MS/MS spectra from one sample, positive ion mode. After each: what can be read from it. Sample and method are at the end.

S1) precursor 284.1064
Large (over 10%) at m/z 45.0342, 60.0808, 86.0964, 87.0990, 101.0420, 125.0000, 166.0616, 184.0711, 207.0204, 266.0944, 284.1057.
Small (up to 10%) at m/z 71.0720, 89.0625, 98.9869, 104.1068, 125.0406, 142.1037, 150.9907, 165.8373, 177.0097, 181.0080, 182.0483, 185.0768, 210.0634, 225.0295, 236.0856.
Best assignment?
Low-mass fragments fit 104.1068 C5H14NO+, 86.0964 C5H12N+, 60.0808 C3H10N+, 45.0342 C2H5O+. Elutes at 35.0 min.

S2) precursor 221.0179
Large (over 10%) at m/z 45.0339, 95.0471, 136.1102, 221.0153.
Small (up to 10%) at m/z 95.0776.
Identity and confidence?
Tentative formulas, best first: C5H11NaO6P+ (67% of fragment height). Elutes at 35.1 min.

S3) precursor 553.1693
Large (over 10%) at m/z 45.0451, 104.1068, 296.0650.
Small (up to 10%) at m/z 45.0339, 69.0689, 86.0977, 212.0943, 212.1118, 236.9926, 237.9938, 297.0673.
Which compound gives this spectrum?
Low-mass fragments fit 104.1068 C5H14NO+, 45.0339 C2H5O+. Possible markers: 104.1068 (choline). Elutes at 35.2 min.

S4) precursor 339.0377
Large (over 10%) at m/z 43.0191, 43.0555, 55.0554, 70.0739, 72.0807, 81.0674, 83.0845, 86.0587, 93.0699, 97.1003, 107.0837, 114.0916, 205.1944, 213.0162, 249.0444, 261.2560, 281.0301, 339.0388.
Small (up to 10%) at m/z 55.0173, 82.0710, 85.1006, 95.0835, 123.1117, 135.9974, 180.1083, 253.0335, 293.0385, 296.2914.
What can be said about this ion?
Low-mass fragments fit 114.0916 C6H12NO+, 97.1003 C7H13+, 93.0699 C7H9+, 85.1006 C6H13+, 83.0845 C6H11+, 72.0807 C4H10N+, 55.0173 C3H3O+. Elutes at 33.1 min.

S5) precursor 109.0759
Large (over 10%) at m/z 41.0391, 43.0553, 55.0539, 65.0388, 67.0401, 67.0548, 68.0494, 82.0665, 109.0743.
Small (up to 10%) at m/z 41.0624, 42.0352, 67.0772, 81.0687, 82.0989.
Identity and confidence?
Tentative formulas, best first: C6H9N2+ (57% of fragment height). The first would be C6H8N2 as [M+H]+. If C6H9N2+: peaks explained: 68.0494 C4H6N+, 67.0548 C5H7+, 65.0388 C5H5+, 55.0539 C4H7+, 41.0391 C3H5+. Elutes at 32.7 min.

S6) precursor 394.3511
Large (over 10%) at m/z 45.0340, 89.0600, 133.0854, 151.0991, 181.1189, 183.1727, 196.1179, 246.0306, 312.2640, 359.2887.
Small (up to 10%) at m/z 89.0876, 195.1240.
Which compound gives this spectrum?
Low-mass fragments fit 89.0600 C4H9O2+, 45.0340 C2H5O+. Possible markers: 89.0600 (polyethylene glycol unit). Elutes at 33.0 min.

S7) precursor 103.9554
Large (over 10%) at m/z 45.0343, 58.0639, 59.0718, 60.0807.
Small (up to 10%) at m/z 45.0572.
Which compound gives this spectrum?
No annotation. Elutes at 35.5 min.

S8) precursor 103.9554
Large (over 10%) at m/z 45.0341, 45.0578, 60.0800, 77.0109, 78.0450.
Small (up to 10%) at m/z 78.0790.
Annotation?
No confident match or formula. Elutes at 34.6 min.

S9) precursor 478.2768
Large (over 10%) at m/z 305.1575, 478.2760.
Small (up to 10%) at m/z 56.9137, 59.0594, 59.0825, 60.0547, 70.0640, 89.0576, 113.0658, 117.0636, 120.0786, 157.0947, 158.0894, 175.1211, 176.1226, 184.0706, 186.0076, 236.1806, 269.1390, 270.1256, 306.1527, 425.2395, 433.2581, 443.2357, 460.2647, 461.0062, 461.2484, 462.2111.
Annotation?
Tentative composition C22H36N7O5+. This scan alone may not settle the call. Elutes at 34.4 min.
Annotated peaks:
59.0594: C2H7N2+
184.0706: C7H10N3O3+
270.1256: C17H18O3+•
305.1575: C10H21N6O5+
306.1527: C9H20N7O5+
425.2395: C18H31N7O5+•
460.2647: C22H34N7O4+ loss of H2O
461.2484: C22H33N6O5+ loss of NH3
478.2760: precursor
Candidates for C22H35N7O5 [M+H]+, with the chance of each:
CC(C)C(NC(=O)CN)C(=O)NC(Cc1ccccc1)C(=O)NC(CCCN=C(N)N)C(=O)O: 11%
not listed: 89%

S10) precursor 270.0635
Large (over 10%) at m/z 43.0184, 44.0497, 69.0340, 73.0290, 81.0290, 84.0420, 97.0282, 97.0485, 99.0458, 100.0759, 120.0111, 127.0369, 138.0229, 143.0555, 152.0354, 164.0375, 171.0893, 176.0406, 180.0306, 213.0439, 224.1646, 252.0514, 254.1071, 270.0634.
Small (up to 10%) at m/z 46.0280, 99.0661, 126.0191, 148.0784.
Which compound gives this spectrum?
Composition C8H16NO7S+; not identified further. This scan alone may not settle the call. Elutes at 33.8 min.

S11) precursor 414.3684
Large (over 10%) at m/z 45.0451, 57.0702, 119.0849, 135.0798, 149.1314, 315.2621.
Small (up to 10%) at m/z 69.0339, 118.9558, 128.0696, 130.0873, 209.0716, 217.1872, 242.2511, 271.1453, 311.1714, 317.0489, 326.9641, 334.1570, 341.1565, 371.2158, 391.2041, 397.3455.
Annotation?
Tentative formulas, best first: C23H48N3O3+ (59% of fragment height). The first would be C23H47N3O3 as [M+H]+. If C23H48N3O3+: peaks explained: 315.2621 C17H35N2O3+, 149.1314 C11H17+, 135.0798 C9H11O+, 128.0696 C6H10NO2+, 119.0849 C9H11+, 69.0339 C4H5O+, 57.0702 C4H9+. Elutes at 34.8 min.

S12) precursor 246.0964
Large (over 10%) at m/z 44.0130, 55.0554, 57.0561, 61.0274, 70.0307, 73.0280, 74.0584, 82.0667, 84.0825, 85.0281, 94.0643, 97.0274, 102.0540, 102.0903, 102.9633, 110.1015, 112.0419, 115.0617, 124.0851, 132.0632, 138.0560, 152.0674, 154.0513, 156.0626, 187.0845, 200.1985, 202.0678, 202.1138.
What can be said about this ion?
Tentative composition C10H16NO6+. This scan alone may not settle the call. Elutes at 35.9 min.

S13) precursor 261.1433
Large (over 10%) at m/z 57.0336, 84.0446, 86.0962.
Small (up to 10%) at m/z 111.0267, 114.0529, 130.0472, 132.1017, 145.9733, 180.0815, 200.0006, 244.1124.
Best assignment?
[M+H]+ of C11H20N2O5; probably Leu-Glu, CC(C)CC(N)C(=O)NC(CCC(=O)O)C(=O)O or a near isomer. Likely class: Carboxylic acids and derivatives. Elutes at 33.4 min.
Annotated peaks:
57.0336: C3H5O+
84.0446: C4H6NO+
86.0962: C5H12N+
Candidates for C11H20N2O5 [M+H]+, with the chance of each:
Leu-Glu, CC(C)CC(N)C(=O)NC(CCC(=O)O)C(=O)O: 84%
not listed: 16%

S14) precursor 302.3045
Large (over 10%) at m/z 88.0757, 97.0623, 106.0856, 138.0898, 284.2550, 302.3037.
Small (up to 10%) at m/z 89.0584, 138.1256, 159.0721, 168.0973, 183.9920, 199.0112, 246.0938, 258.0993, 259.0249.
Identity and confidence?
Composition C18H40NO2+; not identified further. Elutes at 33.9 min.

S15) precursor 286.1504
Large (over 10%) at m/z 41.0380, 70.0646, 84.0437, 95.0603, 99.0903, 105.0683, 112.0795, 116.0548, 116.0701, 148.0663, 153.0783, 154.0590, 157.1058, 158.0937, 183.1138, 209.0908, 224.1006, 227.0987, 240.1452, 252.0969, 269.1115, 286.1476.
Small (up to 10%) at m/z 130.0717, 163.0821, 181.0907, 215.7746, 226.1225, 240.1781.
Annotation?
Tentative composition C11H20N5O4+. Likely class: Carboxylic acids and derivatives. Elutes at 36.0 min.
Annotated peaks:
41.0380: C3H5+
70.0646: C4H8N+
84.0437: C4H6NO+
95.0603: C5H7N2+
116.0701: C5H10NO2+
153.0783: C8H11NO2+•
163.0821: C4H11N4O3+
240.1452: C10H18N5O2+ loss of CH2O2
286.1476: precursor
Candidates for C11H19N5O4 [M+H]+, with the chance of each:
NC(N)=NCCCC(NC(=O)C1CCC(=O)N1)C(=O)O: 14%
C=C(NC(C)=O)C(=O)NC(CCCNC(=N)N)C(=O)O (in silico): 3%
not listed: 83%

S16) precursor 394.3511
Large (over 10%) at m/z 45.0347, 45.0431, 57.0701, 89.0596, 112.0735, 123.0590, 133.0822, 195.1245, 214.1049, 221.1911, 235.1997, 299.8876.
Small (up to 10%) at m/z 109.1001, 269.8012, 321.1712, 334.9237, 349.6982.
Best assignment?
Low-mass fragments fit 89.0596 C4H9O2+, 57.0701 C4H9+. Possible markers: 89.0596 (polyethylene glycol unit). Elutes at 35.5 min.

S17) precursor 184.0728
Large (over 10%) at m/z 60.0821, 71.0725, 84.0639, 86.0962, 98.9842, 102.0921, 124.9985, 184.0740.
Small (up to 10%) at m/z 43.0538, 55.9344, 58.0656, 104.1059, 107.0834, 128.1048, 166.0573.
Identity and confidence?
Composition C5H15NO4P+; not identified further. Elutes at 35.4 min.
Annotated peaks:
58.0656: C3H8N+
86.0962: C5H12N+ loss of H3PO4
98.9842: H4O4P+ loss of C5H11N
102.0921: C5H12NO+ loss of H3O3P
184.0740: precursor
Candidates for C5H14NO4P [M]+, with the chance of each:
Phosphocholine, C[N+](C)(C)CCOP(=O)([O-])O: 47%
not listed: 53%

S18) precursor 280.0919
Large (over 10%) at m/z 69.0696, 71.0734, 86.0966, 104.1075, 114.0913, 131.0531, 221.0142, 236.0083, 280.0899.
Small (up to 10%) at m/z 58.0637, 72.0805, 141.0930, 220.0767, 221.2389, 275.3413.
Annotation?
Composition C8H20NNaO6P+; not identified further. Likely class: Glycerophospholipids. This scan alone may not settle the call. Elutes at 35.4 min.
Annotated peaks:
69.0696: C5H9+
86.0966: C5H12N+
104.1075: C5H14NO+
114.0913: C6H12NO+
280.0899: precursor

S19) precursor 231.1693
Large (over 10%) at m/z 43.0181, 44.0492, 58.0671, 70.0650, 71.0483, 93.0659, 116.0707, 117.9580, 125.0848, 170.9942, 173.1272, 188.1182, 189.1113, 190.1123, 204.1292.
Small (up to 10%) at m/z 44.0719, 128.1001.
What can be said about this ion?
Tentative composition C11H23N2O3+. Elutes at 34.1 min.
Annotated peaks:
43.0181: C2H3O+
44.0492: C2H6N+
70.0650: C4H8N+
71.0483: C4H7O+
93.0659: C2H9N2O2+
116.0707: C5H10NO2+
173.1272: C8H17N2O2+ loss of C3H6O

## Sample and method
Organism: Homo sapiens
Instrument: 6545 Q-TOF LC/MS
Sample: dose: 5 uL injection
Project: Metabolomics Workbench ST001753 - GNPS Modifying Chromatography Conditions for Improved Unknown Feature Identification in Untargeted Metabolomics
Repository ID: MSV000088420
